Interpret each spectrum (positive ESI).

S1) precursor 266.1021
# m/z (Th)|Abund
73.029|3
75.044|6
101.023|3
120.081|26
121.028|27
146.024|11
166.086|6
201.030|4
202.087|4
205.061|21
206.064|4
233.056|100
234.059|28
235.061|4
Ion formula probably C13H16NO5+. This scan alone may not settle the call. Much of the strong signal is not assigned to this ion. Eluted at 164 s.

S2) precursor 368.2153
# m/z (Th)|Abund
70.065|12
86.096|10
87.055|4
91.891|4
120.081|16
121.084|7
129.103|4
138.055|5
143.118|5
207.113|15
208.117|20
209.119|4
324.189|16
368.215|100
Ion formula probably C16H31N3NaO5+. This scan alone may not settle the call. Eluted at 166 s.
Peaks: 70.065: C4H8N+ | 86.096: C5H12N+ | 87.055: C3H7N2O+ | 120.081: C8H10N+ | 129.103: C6H13N2O+ | 138.055: C7H8NO2+ | 143.118: C7H15N2O+ | 324.189: C14H27N3NaO4+ loss of C2H4O | 368.215: precursor

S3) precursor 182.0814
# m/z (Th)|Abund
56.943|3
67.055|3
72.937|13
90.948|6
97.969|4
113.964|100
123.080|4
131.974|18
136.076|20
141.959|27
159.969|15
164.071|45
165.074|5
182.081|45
Ion formula probably C9H12NO3+. Much of the strong signal is not assigned to this ion. Eluted at 167 s.

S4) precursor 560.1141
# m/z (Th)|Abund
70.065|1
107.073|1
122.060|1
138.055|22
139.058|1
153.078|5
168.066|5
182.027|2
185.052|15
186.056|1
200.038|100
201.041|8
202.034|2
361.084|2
Ion formula probably C22H24F2N3O10S+. Eluted at 167 s.
Peaks: 185.052: C8H7F2N2O+

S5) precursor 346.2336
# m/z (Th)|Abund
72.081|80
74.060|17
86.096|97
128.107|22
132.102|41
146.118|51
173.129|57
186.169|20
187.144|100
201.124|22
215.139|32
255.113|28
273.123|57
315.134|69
Ion formula probably C16H32N3O5+. Eluted at 164 s.
Structure candidates for C16H31N3O5 [M+H]+, most likely first: 0.22 Thr-Ile-Ile, CCC(C)C(NC(=O)C(NC(=O)C(N)C(C)O)C(C)CC)C(=O)O | 0.08 Thr-Leu-Leu, CC(C)CC(NC(=O)C(CC(C)C)NC(=O)C(N)C(C)O)C(=O)O | 0.07 Thr-Leu-Ile, CCC(C)C(NC(=O)C(CC(C)C)NC(=O)C(N)C(C)O)C(=O)O | 0.05 Thr-Ile-Leu, CCC(C)C(NC(=O)C(N)C(C)O)C(=O)NC(CC(C)C)C(=O)O | 0.58 not listed
Peaks: 72.081: C4H10N+ | 74.060: C3H8NO+ | 86.096: C5H12N+ | 128.107: C7H14NO+ | 132.102: C6H14NO2+ | 146.118: C7H16NO2+ | 173.129: C8H17N2O2+ loss of C8H15NO3 | 187.144: C9H19N2O2+ loss of C7H13NO3 | 201.124: C9H17N2O3+ loss of C7H15NO2 | 215.139: C10H19N2O3+ loss of C6H13NO2

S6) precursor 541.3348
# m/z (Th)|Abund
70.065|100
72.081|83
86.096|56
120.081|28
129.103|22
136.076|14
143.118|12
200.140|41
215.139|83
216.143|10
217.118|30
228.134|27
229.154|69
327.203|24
Small ions: 143.118 C7H15N2O+, 136.076 C8H10NO+, 129.103 C6H13N2O+, 120.081 C8H10N+, 86.096 C5H12N+, 72.081 C4H10N+, 70.065 C4H8N+. Formula: undetermined. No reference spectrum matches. Eluted at 167 s.

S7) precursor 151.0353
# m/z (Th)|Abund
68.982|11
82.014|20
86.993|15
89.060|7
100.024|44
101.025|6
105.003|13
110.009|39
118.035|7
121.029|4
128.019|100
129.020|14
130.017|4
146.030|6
Probably not a sample metabolite as such: magnesium adduct ion, MgC5H7N2O2+. Eluted at 164 s.

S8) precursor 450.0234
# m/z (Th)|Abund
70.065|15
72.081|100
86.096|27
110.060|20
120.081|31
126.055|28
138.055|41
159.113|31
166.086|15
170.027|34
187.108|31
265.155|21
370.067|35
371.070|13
Precursor loses SO3 to 370.067. Small ions: 166.086 C9H12NO2+, 159.113 C7H15N2O2+, 138.055 C7H8NO2+, 126.055 C6H8NO2+, 120.081 C8H10N+, 110.060 C6H8NO+, 86.096 C5H12N+, 72.081 C4H10N+, 70.065 C4H8N+. Tentative formulas, best first: C17H12N3O10S+ (73% of fragment height). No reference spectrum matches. Eluted at 165 s.

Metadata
Sample origin: Homo sapiens
Instrument: Q Exactive
Preparation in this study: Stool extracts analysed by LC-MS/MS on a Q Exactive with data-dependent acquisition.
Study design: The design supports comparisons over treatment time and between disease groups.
Run details: clinical group: Crohn's disease; time: week 0; material: feces
Data set: Untargeted Metabolomics Samples UCSD
